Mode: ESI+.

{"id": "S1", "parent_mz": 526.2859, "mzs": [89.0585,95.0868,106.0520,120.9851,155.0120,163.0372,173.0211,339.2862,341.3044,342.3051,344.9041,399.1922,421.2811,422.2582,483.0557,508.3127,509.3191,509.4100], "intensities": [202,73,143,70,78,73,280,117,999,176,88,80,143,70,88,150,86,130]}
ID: By mass alone: 95.0868 C7H11+, 89.0585 C4H9O2+. tR 404 s.

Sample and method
Mass spectrometer: impact
Method: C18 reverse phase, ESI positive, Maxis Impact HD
Run type: blank
Study: Malawi Legume Study
